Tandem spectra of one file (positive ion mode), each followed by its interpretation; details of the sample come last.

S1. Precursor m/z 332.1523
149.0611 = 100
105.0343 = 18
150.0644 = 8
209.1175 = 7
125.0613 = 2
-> Likely Diethylene glycol dibenzoate, O=C(OCCOCCOC(=O)c1ccccc1)c1ccccc1 (C18H18O5, [M+NH4]+). Likely class: Benzene and substituted derivatives. This scan alone may not settle the call. (p = 0.85). Retention time: 260 s.
Peaks:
209.1175 C12H17O3+
149.0611 C9H9O2+
105.0343 C7H5O+ benzoyl
Possible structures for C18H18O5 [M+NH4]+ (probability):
Diethylene glycol dibenzoate, O=C(OCCOCCOC(=O)c1ccccc1)c1ccccc1 85%
something else 15%

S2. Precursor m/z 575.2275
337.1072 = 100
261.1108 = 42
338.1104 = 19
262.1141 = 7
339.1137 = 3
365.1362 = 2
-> Ion formula probably C31H36NaO9+. (p = 0.60). Retention time: 270 s.

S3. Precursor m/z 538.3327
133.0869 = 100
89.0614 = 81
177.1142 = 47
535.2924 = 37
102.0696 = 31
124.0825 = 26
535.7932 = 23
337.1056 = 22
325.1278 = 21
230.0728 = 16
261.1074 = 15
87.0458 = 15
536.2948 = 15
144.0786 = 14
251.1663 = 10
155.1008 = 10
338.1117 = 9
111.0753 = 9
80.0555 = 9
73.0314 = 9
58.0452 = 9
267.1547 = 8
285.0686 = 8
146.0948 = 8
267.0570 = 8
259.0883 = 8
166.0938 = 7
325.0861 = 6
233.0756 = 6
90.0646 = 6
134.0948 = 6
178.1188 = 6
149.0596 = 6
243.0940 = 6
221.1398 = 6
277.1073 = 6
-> Fragments with one fitting formula: 89.0614 C4H9O2+, 87.0458 C4H7O2+. Retention time: 240 s.

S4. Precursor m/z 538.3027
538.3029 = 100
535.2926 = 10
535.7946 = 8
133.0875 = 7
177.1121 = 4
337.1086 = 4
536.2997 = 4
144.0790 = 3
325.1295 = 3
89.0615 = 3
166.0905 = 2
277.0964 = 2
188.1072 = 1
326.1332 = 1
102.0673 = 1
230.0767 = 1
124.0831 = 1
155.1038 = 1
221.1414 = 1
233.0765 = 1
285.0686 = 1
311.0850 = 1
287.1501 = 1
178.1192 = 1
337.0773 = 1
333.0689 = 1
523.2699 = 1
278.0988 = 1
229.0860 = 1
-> Ion formula probably C26H45NNaO9+. This ion alone may not settle the call. Retention time: 238 s.

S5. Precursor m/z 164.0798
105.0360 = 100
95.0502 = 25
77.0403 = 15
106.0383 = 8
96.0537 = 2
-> Ion formula probably C10H11O2+. What was isolated is the M+1 isotope of that ion. Retention time: 271 s.

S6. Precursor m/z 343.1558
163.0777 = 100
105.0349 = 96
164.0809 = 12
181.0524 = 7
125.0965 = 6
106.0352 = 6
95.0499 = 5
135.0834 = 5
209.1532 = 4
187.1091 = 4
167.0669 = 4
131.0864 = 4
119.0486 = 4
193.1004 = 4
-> The ion is C20H23O5+. This scan alone may not settle the call. Much of the strong signal is not assigned to this ion. Retention time: 256 s.

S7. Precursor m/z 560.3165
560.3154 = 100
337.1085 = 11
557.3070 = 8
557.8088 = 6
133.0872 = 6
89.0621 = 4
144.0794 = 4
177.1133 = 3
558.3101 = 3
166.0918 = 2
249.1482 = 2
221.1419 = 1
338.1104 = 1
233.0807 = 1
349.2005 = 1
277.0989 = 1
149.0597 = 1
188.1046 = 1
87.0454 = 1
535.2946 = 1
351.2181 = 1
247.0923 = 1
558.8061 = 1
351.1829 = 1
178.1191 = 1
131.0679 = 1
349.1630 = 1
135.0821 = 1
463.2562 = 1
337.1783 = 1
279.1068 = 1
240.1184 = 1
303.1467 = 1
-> Ion formula probably C26H46N3O10+. This ion alone may not settle the call. (p = 0.53). Retention time: 240 s.
Peaks:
463.2562 C22H39O10+ (C4H7N3 lost)
351.2181 C20H31O5+
351.1829 C19H27O6+
349.1630 C14H25N2O8+
337.1783 C17H25N2O5+
279.1068 C11H19O8+
249.1482 C15H21O3+
247.0923 C9H15N2O6+
240.1184 C7H18N3O6+
233.0807 C13H13O4+
177.1133 C8H17O4+
149.0597 C9H9O2+
144.0794 C10H10N+
135.0821 C9H11O+
133.0872 C6H13O3+
87.0454 C4H7O2+

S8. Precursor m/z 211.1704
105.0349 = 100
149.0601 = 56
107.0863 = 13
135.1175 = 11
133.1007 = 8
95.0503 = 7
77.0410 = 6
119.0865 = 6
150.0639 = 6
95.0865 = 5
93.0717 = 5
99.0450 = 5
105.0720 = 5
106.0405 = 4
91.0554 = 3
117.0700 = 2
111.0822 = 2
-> The ion is C13H23O2+. Retention time: 263 s.

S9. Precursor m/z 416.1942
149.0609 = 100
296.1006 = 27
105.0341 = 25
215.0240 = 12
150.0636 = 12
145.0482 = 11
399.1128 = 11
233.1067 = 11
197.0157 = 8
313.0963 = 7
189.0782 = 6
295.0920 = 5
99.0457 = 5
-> Ion formula probably C19H30NO9+. (p = 0.73). Retention time: 270 s.
Peaks:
296.1006 C10H18NO9+
149.0609 C9H9O2+
145.0482 C6H9O4+
105.0341 C7H5O+
99.0457 C5H7O2+

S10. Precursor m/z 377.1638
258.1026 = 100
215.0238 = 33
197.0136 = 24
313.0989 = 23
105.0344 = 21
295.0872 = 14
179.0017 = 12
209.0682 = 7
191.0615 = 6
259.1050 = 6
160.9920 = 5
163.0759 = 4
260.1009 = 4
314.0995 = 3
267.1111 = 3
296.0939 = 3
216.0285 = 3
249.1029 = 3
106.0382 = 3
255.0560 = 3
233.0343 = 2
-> Formula candidates: C18H25N4O3S+, score 0.16. Retention time: 274 s.

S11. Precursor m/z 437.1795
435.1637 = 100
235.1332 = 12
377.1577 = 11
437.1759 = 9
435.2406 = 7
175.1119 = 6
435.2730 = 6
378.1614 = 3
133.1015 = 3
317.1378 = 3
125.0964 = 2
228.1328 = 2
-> C20H30NaO9+; most likely C20H30O9 as [M+Na]+. No structure assigned. Retention time: 288 s.

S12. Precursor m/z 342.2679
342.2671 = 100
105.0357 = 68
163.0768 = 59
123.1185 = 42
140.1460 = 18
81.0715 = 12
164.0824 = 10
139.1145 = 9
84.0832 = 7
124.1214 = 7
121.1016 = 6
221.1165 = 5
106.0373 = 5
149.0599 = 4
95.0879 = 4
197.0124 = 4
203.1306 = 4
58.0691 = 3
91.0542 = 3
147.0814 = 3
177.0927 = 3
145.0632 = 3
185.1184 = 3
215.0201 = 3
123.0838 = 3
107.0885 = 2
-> The ion is C19H36NO4+. This scan alone may not settle the call. (p = 0.91). Retention time: 248 s.
Peaks:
342.2671 C19H36NO4+ precursor
203.1306 C10H19O4+
177.0927 C11H13O2+
163.0768 C10H11O2+
149.0599 C9H9O2+
147.0814 C10H11O+
123.1185 C9H15+
121.1016 C9H13+
91.0542 C7H7+
81.0715 C6H9+

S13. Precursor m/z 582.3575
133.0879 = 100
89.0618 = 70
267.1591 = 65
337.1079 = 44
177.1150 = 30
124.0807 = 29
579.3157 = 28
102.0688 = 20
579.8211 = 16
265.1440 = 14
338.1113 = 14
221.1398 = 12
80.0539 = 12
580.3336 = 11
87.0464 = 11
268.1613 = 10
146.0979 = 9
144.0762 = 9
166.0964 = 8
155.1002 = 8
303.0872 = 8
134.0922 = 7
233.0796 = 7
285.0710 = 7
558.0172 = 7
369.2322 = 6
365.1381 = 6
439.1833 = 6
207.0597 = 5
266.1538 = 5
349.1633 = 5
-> Ion formula probably C38H48NO4+. This ion alone may not settle the call. (p = 0.68). Retention time: 245 s.
Peaks:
349.1633 C26H21O+
267.1591 C15H23O4+
266.1538 C18H20NO+
265.1440 C15H21O4+
233.0796 C13H13O4+
146.0979 C10H12N+

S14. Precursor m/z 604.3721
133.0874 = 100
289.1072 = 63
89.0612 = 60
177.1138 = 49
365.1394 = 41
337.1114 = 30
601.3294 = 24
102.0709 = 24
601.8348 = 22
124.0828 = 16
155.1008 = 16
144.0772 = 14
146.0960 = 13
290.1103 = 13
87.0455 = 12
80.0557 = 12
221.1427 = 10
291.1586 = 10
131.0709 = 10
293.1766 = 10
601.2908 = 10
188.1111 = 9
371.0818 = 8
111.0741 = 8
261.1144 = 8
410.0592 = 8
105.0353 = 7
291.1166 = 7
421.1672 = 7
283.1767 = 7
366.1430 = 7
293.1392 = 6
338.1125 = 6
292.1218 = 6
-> Fragments with one fitting formula: 89.0612 C4H9O2+, 87.0455 C4H7O2+. Retention time: 247 s.

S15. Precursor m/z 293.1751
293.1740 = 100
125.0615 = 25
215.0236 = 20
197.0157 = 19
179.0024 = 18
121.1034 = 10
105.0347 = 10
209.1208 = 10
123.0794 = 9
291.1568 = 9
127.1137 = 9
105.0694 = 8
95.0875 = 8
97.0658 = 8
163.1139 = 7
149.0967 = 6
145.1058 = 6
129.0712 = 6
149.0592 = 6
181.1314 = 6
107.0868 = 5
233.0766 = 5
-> C17H25O4+; most likely C17H24O4 as [M+H]+. No structure assigned. (p = 0.72). Retention time: 260 s.
Peaks:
293.1740 C17H25O4+ precursor
163.1139 C11H15O+
149.0967 C10H13O+
149.0592 C9H9O2+
129.0712 C10H9+
127.1137 C8H15O+
125.0615 C7H9O2+
123.0794 C8H11O+
107.0868 C8H11+
105.0694 C8H9+
105.0347 C7H5O+
97.0658 C6H9O+
95.0875 C7H11+

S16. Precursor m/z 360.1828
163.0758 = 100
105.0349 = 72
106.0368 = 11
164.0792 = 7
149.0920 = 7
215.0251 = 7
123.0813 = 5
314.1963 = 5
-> Tentatively Di(propylene glycol) dibenzoate, CC(COCC(C)OC(=O)c1ccccc1)OC(=O)c1ccccc1 (C20H22O5, [M+NH4]+). Likely class: Benzene and substituted derivatives. (p = 0.62). Retention time: 258 s.
Peaks:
163.0758 C10H11O2+
123.0813 C8H11O+
105.0349 C7H5O+
Possible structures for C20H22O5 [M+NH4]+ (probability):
Di(propylene glycol) dibenzoate, CC(COCC(C)OC(=O)c1ccccc1)OC(=O)c1ccccc1 62%
2-(2-benzoyloxypropoxy)propyl benzoate, CC(COC(=O)c1ccccc1)OCC(C)OC(=O)c1ccccc1 14%
2-(1-benzoyloxypropan-2-yloxy)propyl benzoate, CC(COC(=O)c1ccccc1)OC(C)COC(=O)c1ccccc1 6%
3-(3-benzoyloxypropoxy)propyl benzoate, O=C(OCCCOCCCOC(=O)c1ccccc1)c1ccccc1 4%
something else 14%

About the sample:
Source: Homo sapiens
MS platform: maXis
Preparation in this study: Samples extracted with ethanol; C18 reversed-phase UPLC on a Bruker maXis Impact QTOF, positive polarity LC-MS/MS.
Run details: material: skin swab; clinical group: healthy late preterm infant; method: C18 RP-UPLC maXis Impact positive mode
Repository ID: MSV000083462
